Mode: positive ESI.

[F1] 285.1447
- ABUNDANT, above 20% of base peak: 97.029 [C5H5O2+] 285.145 [C13H21N2O5+ (precursor)]
- LESS ABUNDANT, 5-20%: 197.092 [C9H13N2O3+ (C4H8O2 lost)] 225.123 [C11H17N2O3+ from *N=C1CC(O)(CO)CC(NC=CC)=C1OC] 239.103 [C11H15N2O4+ (C2H6O lost)] 239.139 [C12H19N2O3+ (CH2O2 lost)] 252.111 [C12H16N2O4+•] 270.121 [C12H18N2O5+•]
- LOW ABUNDANCE, below 5%: 128.070 [C6H10NO2+] 164.920 224.115 [C11H16N2O3+•] 226.130 241.192 267.135
Which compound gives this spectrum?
[M+H]+ of C13H20N2O5, probably Palythene, CC=CNC1=C(OC)C(=NCC(=O)O)CC(O)(CO)C1. Likely class: Carboxylic acids and derivatives. Confidence 0.72. tR 0.9 min.
Candidates for C13H20N2O5 [M+H]+, with the chance of each: Palythene, CC=CNC1=C(OC)C(=NCC(=O)O)CC(O)(CO)C1, p=0.72; none of these, p=0.28

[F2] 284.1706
- ABUNDANT, above 20% of base peak: 97.029 [C5H5O2+] 111.044 [C6H7O2+] 127.039 [C6H7O3+] 129.055 [C6H9O3+] 139.039 [C7H7O3+] 141.055 [C7H9O3+] 152.071 [C8H10NO2+] 171.065 [C8H11O4+] 185.081 [C9H13O4+ (C2H13NO3 lost)] 199.061 213.076 217.072 248.103 266.139
Identity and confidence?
Ion formula probably C11H26NO7+. This ion alone may not settle the call. Confidence 0.69. tR 0.9 min.

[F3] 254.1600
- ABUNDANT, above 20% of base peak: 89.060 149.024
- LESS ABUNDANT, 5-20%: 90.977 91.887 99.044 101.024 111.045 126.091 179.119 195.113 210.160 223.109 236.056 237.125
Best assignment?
Ion formula probably C10H24NO6+. This spectrum alone may not be enough to confirm it. tR 0.9 min.

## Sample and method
Source given for the study: environmental samples
Mass spectrometer: Q Exactive
Study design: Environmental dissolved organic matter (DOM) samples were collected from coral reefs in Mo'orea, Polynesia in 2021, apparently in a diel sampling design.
Setting: coral reef
Material: reef water dissolved organic matter
Project: Moorea2021 Diel PearlJam Recharge
Repository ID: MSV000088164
